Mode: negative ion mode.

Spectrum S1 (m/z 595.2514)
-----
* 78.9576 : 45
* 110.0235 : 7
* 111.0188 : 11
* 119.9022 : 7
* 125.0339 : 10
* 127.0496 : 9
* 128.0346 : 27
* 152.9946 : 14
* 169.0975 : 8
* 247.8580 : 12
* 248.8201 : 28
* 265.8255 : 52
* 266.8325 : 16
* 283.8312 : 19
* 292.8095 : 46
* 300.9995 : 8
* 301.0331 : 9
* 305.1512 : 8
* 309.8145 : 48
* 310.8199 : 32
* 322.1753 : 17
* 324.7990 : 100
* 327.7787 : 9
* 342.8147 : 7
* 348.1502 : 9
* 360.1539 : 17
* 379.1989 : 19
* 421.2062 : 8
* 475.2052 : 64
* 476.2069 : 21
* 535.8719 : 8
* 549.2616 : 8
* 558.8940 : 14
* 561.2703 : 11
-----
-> Fragments with one fitting formula: 128.0346 C5H6NO3-, 127.0496 C5H7N2O2-, 111.0188 C4H3N2O2-, 110.0235 C5H4NO2-.

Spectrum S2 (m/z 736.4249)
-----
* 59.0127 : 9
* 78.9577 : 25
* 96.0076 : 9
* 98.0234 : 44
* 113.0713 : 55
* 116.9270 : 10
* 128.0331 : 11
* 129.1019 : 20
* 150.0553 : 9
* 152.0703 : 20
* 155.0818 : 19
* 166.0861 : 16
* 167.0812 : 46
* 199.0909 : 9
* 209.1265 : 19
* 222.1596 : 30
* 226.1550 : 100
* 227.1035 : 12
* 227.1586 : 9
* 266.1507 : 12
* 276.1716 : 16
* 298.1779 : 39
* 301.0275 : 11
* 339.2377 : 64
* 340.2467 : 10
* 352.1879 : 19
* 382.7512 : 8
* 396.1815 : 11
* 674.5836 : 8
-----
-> Fragments with one fitting formula: 167.0812 C8H11N2O2-, 155.0818 C7H11N2O2-, 152.0703 C8H10NO2-, 113.0713 C5H9N2O-, 98.0234 C4H4NO2-, 96.0076 C4H2NO2-, 59.0127 C2H3O2-.

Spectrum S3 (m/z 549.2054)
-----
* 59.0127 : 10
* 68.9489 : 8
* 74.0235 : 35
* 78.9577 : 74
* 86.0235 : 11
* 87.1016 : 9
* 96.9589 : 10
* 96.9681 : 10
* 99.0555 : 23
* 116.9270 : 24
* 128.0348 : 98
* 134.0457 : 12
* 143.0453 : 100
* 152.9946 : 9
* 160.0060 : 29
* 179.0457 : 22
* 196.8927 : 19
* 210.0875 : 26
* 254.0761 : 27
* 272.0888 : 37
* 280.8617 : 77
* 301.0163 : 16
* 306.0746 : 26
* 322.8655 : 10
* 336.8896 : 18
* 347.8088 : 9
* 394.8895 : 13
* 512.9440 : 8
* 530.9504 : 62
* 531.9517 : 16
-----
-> Fragments with one fitting formula: 143.0453 C5H7N2O3-, 128.0348 C5H6NO3-, 99.0555 C4H7N2O-, 86.0235 C3H4NO2-, 74.0235 C2H4NO2-, 59.0127 C2H3O2-.

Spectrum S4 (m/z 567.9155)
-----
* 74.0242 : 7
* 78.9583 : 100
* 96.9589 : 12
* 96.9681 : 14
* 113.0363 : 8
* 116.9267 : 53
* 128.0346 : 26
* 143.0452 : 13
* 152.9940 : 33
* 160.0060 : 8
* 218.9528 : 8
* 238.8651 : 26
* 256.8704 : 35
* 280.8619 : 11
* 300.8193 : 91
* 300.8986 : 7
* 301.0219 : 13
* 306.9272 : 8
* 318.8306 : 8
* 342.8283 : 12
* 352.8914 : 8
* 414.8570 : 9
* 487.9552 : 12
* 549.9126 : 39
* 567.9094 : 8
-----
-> Reads as inorganic or metal-containing ion.

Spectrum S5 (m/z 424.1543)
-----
* 58.0285 : 10 (C2H4NO-)
* 59.0127 : 13 (C2H3O2-)
* 74.0237 : 48 (C2H4NO2-)
* 78.9579 : 100
* 80.9640 : 5
* 92.9269 : 11
* 94.9232 : 10
* 96.9589 : 9 (HO4S-)
* 96.9681 : 17
* 99.0555 : 20 (C4H7N2O-)
* 99.9248 : 5
* 104.0346 : 26 (C3H6NO3-)
* 115.9196 : 12
* 116.0497 : 9 (C8H6N-)
* 116.9272 : 35
* 128.0331 : 5
* 132.9051 : 6
* 134.0457 : 12 (C4H8NO4-)
* 141.0660 : 37 (C6H9N2O2-)
* 147.0581 : 14 (C5H11N2OS-)
* 152.9946 : 5
* 158.9229 : 8
* 160.0755 : 7 (C10H10NO-)
* 172.0760 : 29 (C11H10NO-)
* 189.0697 : 56
* 198.9161 : 5
* 210.9993 : 7
* 212.0727 : 10 (C10H14NO2S-)
* 229.1341 : 5
* 240.8631 : 6
* 260.0756 : 27
* 309.8105 : 5
* 312.9485 : 15
* 324.7986 : 5
* 362.1506 : 5 (C18H24N3O3S-)
* 394.1408 : 14 (C18H24N3O5S-)
-----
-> Likely formula C19H27N3O6S ([M-H]-, ion C19H26N3O6S-). Class: Polypeptides.
Ranked candidates for C19H27N3O6S [M-H]-: 0.16 CSCCC(NC(C)=O)C(=O)NC(Cc1ccccc1)C(=O)NC(CO)C(=O)O (in silico); 0.84 not listed

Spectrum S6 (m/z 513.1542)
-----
* 59.0127 : 16 (C2H3O2-)
* 71.0125 : 15 (C3H3O2-)
* 74.0236 : 29 (C2H4NO2-)
* 78.9577 : 13
* 89.0232 : 11 (C3H5O3-)
* 91.0542 : 20 (C7H7-)
* 98.0233 : 5 (C4H4NO2-)
* 101.0232 : 9 (C4H5O3-)
* 113.0234 : 6 (C5H5O3-)
* 114.0377 : 13 (C5H8NS-)
* 116.0338 : 14 (C4H6NO3-)
* 116.9269 : 13
* 117.0330 : 22 (C8H5O-)
* 128.0346 : 5 (C5H6NO3-)
* 137.0716 : 16 (C7H9N2O-)
* 140.0711 : 5 (C7H10NO2-)
* 143.0452 : 5 (C5H7N2O3-)
* 149.0344 : 7 (C7H5N2O2-)
* 155.0818 : 35 (C7H11N2O2-)
* 158.0277 : 5 (C6H8NO2S-)
* 158.0597 : 7 (C10H8NO-)
* 174.0547 : 20 (C10H8NO2-)
* 192.0659 : 16 (C10H10NO3-)
* 197.0916 : 6 (C9H13N2O3-)
* 211.1236 : 9
* 216.0670 : 6
* 218.0271 : 7 (C11H8NO2S-)
* 229.1338 : 64 (C14H17N2O-)
* 230.1390 : 6
* 234.0755 : 7 (C12H12NO4-)
* 244.0606 : 28
* 255.1140 : 100
* 256.1140 : 10 (C16H18NS-)
* 273.1232 : 23 (C15H17N2O3-)
* 301.0219 : 5 (C8H13O10S-)
* 315.1351 : 33 (C14H23N2O4S-)
-----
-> Likely formula C22H30N2O10S ([M-H]-, ion C22H29N2O10S-).
Ranked candidates for C22H30N2O10S [M-H]-: 0.15 CC1(C)SC(C(NC(=O)Cc2ccccc2)C(=O)OC2OC(CO)C(O)C(O)C2O)NC1C(=O)O (in silico); 0.85 not listed

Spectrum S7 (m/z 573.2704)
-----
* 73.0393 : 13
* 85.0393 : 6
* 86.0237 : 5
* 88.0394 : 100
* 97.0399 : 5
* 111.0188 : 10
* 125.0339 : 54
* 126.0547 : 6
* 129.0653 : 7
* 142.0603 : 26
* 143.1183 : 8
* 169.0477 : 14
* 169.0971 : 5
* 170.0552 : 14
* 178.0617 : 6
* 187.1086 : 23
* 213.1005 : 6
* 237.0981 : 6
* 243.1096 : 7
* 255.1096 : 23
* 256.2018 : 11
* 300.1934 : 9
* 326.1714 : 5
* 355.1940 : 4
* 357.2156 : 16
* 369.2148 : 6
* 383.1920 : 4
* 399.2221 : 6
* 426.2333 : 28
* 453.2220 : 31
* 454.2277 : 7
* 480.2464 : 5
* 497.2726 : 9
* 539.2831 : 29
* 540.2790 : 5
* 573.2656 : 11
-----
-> Fragments with one fitting formula: 170.0552 C6H8N3O3-, 143.1183 C7H15N2O-, 129.0653 C5H9N2O2-, 111.0188 C4H3N2O2-, 88.0394 C3H6NO2-.

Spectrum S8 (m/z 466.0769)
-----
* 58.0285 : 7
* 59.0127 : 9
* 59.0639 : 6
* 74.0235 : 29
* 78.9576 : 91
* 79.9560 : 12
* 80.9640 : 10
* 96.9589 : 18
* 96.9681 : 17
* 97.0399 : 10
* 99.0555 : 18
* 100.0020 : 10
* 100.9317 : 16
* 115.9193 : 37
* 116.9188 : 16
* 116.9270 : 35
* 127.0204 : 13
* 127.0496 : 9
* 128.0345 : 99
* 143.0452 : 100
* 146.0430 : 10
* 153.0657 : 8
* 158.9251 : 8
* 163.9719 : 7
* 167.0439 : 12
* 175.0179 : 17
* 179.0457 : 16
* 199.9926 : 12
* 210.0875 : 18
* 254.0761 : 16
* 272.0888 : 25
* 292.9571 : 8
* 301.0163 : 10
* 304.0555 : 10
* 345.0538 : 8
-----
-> Fragments with one fitting formula: 153.0657 C7H9N2O2-, 143.0452 C5H7N2O3-, 128.0345 C5H6NO3-, 127.0496 C5H7N2O2-, 99.0555 C4H7N2O-, 97.0399 C4H5N2O-, 74.0235 C2H4NO2-, 59.0127 C2H3O2-.

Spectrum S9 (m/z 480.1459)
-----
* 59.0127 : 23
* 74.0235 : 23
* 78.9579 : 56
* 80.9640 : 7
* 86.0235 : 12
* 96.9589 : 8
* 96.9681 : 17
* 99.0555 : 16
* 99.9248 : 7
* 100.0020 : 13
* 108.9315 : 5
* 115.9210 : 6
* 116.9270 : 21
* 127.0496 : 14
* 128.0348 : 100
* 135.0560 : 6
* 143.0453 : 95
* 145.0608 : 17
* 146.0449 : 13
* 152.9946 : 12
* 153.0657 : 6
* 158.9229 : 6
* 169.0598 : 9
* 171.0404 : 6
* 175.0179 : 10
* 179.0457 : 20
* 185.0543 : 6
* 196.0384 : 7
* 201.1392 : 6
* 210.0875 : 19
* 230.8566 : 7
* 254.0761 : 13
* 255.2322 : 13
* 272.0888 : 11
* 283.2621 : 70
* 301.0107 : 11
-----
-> Fragments with one fitting formula: 169.0598 C7H9N2O3-, 153.0657 C7H9N2O2-, 146.0449 C5H8NO4-, 145.0608 C5H9N2O3-, 143.0453 C5H7N2O3-, 128.0348 C5H6NO3-, 127.0496 C5H7N2O2-, 99.0555 C4H7N2O-, 86.0235 C3H4NO2-, 74.0235 C2H4NO2-, 59.0127 C2H3O2-.

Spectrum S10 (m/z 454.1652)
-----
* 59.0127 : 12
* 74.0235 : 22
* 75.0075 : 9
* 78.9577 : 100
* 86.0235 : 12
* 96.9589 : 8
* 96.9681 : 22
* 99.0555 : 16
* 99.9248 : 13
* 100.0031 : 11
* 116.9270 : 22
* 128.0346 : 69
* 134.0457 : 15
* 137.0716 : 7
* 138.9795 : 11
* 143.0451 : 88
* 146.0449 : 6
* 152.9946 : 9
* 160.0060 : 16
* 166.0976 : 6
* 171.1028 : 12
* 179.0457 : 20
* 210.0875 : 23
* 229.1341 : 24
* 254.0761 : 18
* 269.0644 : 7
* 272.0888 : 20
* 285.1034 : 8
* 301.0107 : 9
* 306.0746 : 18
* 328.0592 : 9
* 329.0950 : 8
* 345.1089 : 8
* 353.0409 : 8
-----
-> Fragments with one fitting formula: 146.0449 C5H8NO4-, 143.0451 C5H7N2O3-, 137.0716 C7H9N2O-, 128.0346 C5H6NO3-, 100.0031 C3H2NO3-, 99.0555 C4H7N2O-, 86.0235 C3H4NO2-, 75.0075 C2H3O3-, 74.0235 C2H4NO2-, 59.0127 C2H3O2-.

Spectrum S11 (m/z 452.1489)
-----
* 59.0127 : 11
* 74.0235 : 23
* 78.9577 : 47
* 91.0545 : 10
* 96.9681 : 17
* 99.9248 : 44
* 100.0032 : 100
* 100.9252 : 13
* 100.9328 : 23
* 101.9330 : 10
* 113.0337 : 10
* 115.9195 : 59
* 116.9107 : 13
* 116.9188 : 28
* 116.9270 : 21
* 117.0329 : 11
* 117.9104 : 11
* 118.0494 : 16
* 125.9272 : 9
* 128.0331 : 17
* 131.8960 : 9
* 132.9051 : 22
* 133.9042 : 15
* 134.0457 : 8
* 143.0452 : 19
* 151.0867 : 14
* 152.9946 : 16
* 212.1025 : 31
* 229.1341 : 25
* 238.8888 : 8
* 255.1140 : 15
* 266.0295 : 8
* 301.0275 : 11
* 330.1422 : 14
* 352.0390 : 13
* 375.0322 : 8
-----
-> Fragments with one fitting formula: 151.0867 C8H11N2O-, 143.0452 C5H7N2O3-, 118.0494 C4H8NO3-, 100.0032 C3H2NO3-, 91.0545 C7H7-, 74.0235 C2H4NO2-, 59.0127 C2H3O2-.

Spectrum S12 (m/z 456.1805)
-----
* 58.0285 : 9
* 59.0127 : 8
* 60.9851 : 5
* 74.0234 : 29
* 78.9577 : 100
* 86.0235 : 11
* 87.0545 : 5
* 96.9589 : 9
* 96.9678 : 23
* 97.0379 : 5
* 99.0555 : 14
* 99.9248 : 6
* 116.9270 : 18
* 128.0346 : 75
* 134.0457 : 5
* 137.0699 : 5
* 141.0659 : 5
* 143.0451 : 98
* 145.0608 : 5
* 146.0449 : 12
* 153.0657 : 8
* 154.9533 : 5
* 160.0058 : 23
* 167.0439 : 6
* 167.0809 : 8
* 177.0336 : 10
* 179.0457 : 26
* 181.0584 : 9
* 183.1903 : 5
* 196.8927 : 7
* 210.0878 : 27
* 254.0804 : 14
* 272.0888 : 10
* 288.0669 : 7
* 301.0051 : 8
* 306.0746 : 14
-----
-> Fragments with one fitting formula: 153.0657 C7H9N2O2-, 146.0449 C5H8NO4-, 145.0608 C5H9N2O3-, 143.0451 C5H7N2O3-, 128.0346 C5H6NO3-, 99.0555 C4H7N2O-, 86.0235 C3H4NO2-, 59.0127 C2H3O2-.

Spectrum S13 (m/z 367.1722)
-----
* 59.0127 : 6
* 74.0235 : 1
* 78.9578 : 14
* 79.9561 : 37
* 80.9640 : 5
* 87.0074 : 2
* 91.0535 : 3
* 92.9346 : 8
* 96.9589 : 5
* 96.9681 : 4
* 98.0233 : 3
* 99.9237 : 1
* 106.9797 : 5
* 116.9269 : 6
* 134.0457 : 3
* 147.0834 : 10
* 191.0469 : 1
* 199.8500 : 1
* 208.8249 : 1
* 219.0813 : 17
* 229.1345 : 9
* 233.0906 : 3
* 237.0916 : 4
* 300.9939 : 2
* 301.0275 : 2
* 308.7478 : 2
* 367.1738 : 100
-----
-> Fragments with one fitting formula: 87.0074 C3H3O3-, 59.0127 C2H3O2-.

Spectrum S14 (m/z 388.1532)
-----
* 59.0126 : 11 (C2H3O2-)
* 78.9577 : 100 (O3P-)
* 79.9560 : 4
* 80.9640 : 2
* 87.0074 : 2
* 91.0545 : 3
* 96.9680 : 35 (H2O4P-)
* 98.0226 : 7
* 99.9249 : 13
* 100.9328 : 4
* 114.9821 : 2
* 115.9022 : 2
* 115.9194 : 11
* 116.9095 : 8
* 116.9270 : 6
* 124.0061 : 2
* 129.8405 : 2
* 131.8960 : 4
* 137.0716 : 2
* 140.0106 : 4 (C2H7NO4P-)
* 152.9946 : 2
* 156.9457 : 5
* 188.8604 : 2
* 210.8808 : 2
* 229.1340 : 16
* 230.1390 : 2
* 266.9542 : 2
* 285.1034 : 2
* 301.0219 : 2
* 330.1100 : 4
* 388.1519 : 11 (C17H27NO7P- (precursor))
-----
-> Tentative composition C17H27NO7P-.
Ranked candidates: 0.15 [(2R)-2-(octanoylamino)-2-phenylethyl] dihydrogen phosphate, CCCCCCCC(=O)NC(COP(=O)(O)O)c1ccccc1 as [M+HCOO]-; 0.07 CCCCCCOC(=O)NC(c1cccc(OC)c1)C(C)OP(=O)(O)O as [M-H]-; 0.78 not listed

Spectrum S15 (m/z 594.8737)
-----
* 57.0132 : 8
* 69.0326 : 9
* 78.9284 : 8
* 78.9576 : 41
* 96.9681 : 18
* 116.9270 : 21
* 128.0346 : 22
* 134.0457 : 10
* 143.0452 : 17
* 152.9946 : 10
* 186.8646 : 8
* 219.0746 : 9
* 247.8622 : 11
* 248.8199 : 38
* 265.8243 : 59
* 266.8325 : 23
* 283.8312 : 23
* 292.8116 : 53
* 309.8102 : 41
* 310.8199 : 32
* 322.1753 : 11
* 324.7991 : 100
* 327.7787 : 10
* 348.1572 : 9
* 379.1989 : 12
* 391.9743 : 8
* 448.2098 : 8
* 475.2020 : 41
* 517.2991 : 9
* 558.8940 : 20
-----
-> Reads as inorganic or metal-containing ion.

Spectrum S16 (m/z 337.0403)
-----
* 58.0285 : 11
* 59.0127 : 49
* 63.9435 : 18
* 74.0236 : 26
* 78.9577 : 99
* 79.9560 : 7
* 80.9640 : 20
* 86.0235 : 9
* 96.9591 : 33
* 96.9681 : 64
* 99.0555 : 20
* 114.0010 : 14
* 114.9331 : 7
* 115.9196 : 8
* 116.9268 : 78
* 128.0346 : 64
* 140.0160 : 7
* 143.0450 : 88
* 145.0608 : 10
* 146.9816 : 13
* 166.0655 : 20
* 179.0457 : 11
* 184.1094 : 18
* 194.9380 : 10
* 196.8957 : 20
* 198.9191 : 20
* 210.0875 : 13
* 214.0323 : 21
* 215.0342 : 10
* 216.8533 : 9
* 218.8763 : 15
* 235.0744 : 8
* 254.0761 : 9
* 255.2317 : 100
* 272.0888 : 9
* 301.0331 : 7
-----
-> Fragments with one fitting formula: 166.0655 C12H8N-, 143.0450 C5H7N2O3-, 128.0346 C5H6NO3-, 99.0555 C4H7N2O-, 86.0235 C3H4NO2-, 74.0236 C2H4NO2-.

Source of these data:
Study organism: Rattus norvegicus
Acquired on: Thermo Q Exactive HF-X Orbitrap
Preparation in this study: Cells washed with PBS, quenched in methanol, extracted with methanol:water 4:1 by freeze-thaw, reconstituted in methanol:water 7:3. HSS T3 reversed-phase UPLC, Q Exactive HF-X, positive and negative ESI, full scan m/z 75-1000 with data-dependent MS2.
This injection: method: negative ion mode, reversed phase HSS T3; material: Rat H9C2 cell line; chromatography: Reversed phase; ACQUITY UPLC HSS T3 (100 x 2.1mm,1.8um)
Project: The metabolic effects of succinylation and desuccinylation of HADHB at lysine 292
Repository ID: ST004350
